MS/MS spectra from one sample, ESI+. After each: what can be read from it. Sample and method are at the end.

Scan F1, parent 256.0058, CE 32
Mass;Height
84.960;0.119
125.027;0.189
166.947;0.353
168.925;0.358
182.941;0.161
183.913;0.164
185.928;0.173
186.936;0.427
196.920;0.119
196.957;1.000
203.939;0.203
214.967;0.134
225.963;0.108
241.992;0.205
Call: Reads as inorganic or metal-containing ion. (p = 0.80). Eluted at 926 s.

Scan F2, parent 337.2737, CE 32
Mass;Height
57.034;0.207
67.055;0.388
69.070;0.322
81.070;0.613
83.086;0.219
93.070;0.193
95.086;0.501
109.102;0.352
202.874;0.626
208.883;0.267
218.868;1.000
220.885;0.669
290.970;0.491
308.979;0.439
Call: By mass alone: 95.086 C7H11+, 93.070 C7H9+, 83.086 C6H11+, 81.070 C6H9+, 69.070 C5H9+, 67.055 C5H7+, 57.034 C3H5O+. No confident formula. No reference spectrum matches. The spectrum may be mixed. Eluted at 920 s.

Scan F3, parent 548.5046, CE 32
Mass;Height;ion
57.070;0.057;C4H9+
107.049;0.845;C7H7O+
120.966;0.137;
149.060;0.742;C9H9O2+
163.111;0.080;C11H15O+
167.070;0.273;C9H11O3+
195.004;0.103;
385.268;0.070;
407.258;0.086;
419.352;0.182;C27H47O3+ (C8H19N lost)
425.266;0.082;
487.220;0.235;
505.232;1.000;
506.236;0.107;
Call: Composition C35H66NO3+; not identified further. Class: Fatty Acyls. This scan alone may not settle the call. (p = 0.97). Eluted at 928 s.

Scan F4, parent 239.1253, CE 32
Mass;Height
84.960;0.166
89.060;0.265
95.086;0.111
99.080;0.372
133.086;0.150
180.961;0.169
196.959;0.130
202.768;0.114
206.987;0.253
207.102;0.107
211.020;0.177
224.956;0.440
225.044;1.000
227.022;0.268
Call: Reads as metal adduct ion. (p = 0.93) The spectrum may be mixed. Eluted at 923 s.

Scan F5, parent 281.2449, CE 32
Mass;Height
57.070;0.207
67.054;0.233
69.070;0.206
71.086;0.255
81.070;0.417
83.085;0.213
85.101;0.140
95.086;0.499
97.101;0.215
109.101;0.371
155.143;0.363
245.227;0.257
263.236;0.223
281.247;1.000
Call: By mass alone: 85.101 C6H13+, 81.070 C6H9+, 71.086 C5H11+, 69.070 C5H9+, 67.054 C5H7+, 57.070 C4H9+. Ranked ion formulas (unconfirmed): C16H34NaO2+ (score 0.12, explains 86%). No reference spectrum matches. Eluted at 929 s.

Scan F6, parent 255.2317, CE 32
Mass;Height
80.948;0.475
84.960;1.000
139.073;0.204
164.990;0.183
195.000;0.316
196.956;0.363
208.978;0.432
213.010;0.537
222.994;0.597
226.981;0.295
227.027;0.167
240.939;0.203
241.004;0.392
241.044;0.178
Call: Composition C16H31O2+; not identified further. Another ion of the same compound would help confirm this. Some main peaks are unassigned, so the spectrum may be mixed. The spectrum may be mixed. Eluted at 918 s.

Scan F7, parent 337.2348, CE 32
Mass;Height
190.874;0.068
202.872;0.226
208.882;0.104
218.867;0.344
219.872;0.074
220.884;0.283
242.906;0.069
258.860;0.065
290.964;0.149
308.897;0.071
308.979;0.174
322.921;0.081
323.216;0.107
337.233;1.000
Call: Ion formula probably C18H34NaO4+. Another ion of the same compound would help confirm this. Some main peaks are unassigned, so the spectrum may be mixed. The spectrum may be mixed. Eluted at 923 s.

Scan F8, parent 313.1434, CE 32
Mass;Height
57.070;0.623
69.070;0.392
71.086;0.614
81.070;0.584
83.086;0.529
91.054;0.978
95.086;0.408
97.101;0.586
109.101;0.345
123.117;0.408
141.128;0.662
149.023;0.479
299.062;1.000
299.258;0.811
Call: By mass alone: 141.128 C9H17O+, 123.117 C9H15+, 109.101 C8H13+, 97.101 C7H13+, 95.086 C7H11+, 91.054 C7H7+, 83.086 C6H11+, 81.070 C6H9+, 71.086 C5H11+, 69.070 C5H9+, 57.070 C4H9+. Commonly read as 91.054 (benzyl or tropylium), though other structures fit. No confident formula. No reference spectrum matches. The spectrum may be mixed. Eluted at 925 s.

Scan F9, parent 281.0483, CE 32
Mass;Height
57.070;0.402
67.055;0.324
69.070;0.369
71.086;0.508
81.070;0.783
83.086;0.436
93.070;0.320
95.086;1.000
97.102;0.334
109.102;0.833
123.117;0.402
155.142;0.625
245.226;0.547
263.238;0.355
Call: By mass alone: 95.086 C7H11+, 93.070 C7H9+, 81.070 C6H9+, 71.086 C5H11+, 69.070 C5H9+, 67.055 C5H7+, 57.070 C4H9+. No confident formula. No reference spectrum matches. The spectrum may be mixed. Eluted at 929 s.

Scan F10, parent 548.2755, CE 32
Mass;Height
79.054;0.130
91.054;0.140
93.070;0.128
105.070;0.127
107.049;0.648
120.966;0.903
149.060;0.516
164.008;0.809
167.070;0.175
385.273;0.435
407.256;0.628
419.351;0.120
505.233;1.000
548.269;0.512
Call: Neutral losses: C2H8NO4P to 407.256. By mass alone: 107.049 C7H7O+, 105.070 C8H9+, 93.070 C7H9+, 91.054 C7H7+, 79.054 C6H7+. No confident formula. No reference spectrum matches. Eluted at 921 s.

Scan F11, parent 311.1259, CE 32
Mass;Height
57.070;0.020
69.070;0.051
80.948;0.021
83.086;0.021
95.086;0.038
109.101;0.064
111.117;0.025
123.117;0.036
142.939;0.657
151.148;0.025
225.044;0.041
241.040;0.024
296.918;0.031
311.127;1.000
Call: By mass alone: 123.117 C9H15+, 109.101 C8H13+, 95.086 C7H11+, 69.070 C5H9+. No confident formula. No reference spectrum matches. The spectrum may be mixed. Eluted at 927 s.

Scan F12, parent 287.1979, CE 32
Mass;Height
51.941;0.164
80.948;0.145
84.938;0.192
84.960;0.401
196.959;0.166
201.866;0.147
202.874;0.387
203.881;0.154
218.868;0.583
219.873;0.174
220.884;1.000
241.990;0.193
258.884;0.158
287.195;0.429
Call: Reads as inorganic or metal-containing ion. This scan alone may not settle the call. (p = 0.78). Eluted at 919 s.

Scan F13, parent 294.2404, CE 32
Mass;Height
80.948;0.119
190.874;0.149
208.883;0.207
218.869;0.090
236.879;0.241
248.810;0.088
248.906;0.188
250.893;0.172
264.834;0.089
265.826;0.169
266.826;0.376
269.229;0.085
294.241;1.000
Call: Composition C16H33NNaO2+; not identified further. Another ion of the same compound would help confirm this. Some main peaks are unassigned, so the spectrum may be mixed. Eluted at 920 s.

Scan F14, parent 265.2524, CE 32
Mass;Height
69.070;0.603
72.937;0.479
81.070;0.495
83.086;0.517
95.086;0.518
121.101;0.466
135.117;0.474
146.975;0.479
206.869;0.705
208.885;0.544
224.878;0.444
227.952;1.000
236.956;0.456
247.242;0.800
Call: Neutral losses: H2O to 247.242. By mass alone: 135.117 C10H15+, 121.101 C9H13+, 95.086 C7H11+, 83.086 C6H11+, 81.070 C6H9+, 69.070 C5H9+. No confident formula. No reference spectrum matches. The spectrum may be mixed. Eluted at 928 s.

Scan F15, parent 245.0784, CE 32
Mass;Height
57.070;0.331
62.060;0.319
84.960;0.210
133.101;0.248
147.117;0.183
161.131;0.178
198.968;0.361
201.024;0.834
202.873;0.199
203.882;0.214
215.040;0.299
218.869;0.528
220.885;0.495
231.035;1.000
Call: By mass alone: 133.101 C10H13+, 62.060 C2H8NO+, 57.070 C4H9+. No confident formula. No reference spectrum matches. The spectrum may be mixed. Eluted at 925 s.

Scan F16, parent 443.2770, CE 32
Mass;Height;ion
80.948;0.058;
184.073;0.043;
333.329;0.046;
397.270;0.607;C24H38NaO3+ (CH2O2 lost)
411.215;0.035;
443.280;1.000;C25H40NaO5+ precursor
Call: Ion formula probably C25H40NaO5+. (p = 0.63). Eluted at 920 s.

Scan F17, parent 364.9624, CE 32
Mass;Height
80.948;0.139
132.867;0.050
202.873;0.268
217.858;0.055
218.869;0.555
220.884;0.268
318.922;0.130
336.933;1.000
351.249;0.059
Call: Reads as inorganic or metal-containing ion. (p = 0.80). Eluted at 925 s.

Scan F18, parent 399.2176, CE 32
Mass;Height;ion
80.948;0.016;
109.026;0.042;C4H6NaO2+
159.009;1.000;
263.198;0.089;C15H28NaO2+ (C4H8O3S lost)
296.295;0.323;
296.372;0.013;
313.096;0.020;
313.181;0.746;C15H30NaO3S+ (C4H6O2 lost)
313.265;0.022;
339.322;0.013;
342.323;0.010;
399.216;0.983;C19H36NaO5S+ precursor
Call: Ion formula probably C19H36NaO5S+. This scan alone may not settle the call. (p = 0.69). Eluted at 928 s.

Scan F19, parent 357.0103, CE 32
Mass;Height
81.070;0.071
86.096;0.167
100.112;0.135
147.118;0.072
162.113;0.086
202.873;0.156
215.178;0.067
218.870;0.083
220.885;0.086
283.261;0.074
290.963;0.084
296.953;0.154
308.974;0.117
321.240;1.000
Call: Reads as inorganic or metal-containing ion. This scan alone may not settle the call. (p = 0.78) The spectrum may be mixed. Eluted at 926 s.

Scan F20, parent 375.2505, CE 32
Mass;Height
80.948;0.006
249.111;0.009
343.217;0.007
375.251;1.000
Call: Ion formula probably C21H36NaO4+. Eluted at 924 s.

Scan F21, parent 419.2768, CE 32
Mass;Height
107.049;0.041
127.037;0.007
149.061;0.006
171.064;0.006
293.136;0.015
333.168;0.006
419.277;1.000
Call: By mass alone: 107.049 C7H7O+. No confident formula. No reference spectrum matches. Eluted at 929 s.

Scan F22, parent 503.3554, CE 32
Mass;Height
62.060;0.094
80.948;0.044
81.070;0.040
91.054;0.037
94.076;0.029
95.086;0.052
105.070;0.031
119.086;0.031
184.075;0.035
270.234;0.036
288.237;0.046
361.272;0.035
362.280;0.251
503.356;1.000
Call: By mass alone: 105.070 C8H9+, 95.086 C7H11+, 91.054 C7H7+, 81.070 C6H9+, 62.060 C2H8NO+. No confident formula. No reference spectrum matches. Eluted at 928 s.

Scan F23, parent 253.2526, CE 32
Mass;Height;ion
57.070;0.720;C4H9+ (C13H24O lost)
67.054;0.225;C5H7+ (C12H26O lost)
71.086;0.695;C5H11+ (C12H22O lost)
81.070;0.473;C6H9+ (C11H24O lost)
83.085;0.227;C6H11+ (C11H22O lost)
95.085;0.376;C7H11+ (C10H22O lost)
98.984;0.451;
109.102;0.381;C8H13+ (C9H20O lost)
123.117;0.532;C9H15+ (C8H18O lost)
141.055;0.295;
141.127;0.887;C9H17O+ (C8H16 lost)
163.007;0.189;
175.006;0.265;
197.117;1.000;
Call: Composition C17H33O+; not identified further. (p = 0.99) The spectrum may be mixed. Eluted at 926 s.

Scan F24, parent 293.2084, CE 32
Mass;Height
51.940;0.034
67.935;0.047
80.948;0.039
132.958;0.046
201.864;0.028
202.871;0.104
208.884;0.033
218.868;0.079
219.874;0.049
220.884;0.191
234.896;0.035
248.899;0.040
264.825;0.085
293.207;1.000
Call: Reads as inorganic or metal-containing ion. (p = 0.80). Eluted at 924 s.

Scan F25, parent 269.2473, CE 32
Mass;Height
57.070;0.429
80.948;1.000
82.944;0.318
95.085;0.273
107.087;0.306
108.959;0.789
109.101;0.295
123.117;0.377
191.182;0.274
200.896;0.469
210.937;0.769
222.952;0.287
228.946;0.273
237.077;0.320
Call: Ion formula probably C17H33O2+. This scan alone may not settle the call. Some main peaks are unassigned, so the spectrum may be mixed. The spectrum may be mixed. Eluted at 922 s.

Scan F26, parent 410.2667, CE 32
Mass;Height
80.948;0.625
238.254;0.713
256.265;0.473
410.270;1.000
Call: Composition C19H41NO6P+; not identified further. This scan alone may not settle the call. Eluted at 920 s.

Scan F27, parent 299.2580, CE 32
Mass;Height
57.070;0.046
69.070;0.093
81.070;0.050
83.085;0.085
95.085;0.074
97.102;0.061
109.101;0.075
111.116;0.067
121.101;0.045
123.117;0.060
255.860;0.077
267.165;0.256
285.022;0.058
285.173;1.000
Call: Composition C18H35O3+; not identified further. This scan alone may not settle the call. Some main peaks are unassigned, so the spectrum may be mixed. Eluted at 923 s.

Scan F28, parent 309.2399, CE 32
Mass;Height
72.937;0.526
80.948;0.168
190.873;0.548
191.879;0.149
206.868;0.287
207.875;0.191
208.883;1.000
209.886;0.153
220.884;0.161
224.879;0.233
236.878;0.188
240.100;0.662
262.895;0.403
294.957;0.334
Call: No confident formula. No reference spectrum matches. The spectrum may be mixed. Eluted at 929 s.

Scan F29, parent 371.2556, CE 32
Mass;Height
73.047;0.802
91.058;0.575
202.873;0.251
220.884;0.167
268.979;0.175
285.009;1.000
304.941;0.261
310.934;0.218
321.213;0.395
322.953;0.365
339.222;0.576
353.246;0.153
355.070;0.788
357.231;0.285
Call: Reads as siloxane background ion. (p = 0.95). Eluted at 929 s.

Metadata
MS platform: Thermo Q Exactive HF-X Orbitrap
Run type: pooled QC
This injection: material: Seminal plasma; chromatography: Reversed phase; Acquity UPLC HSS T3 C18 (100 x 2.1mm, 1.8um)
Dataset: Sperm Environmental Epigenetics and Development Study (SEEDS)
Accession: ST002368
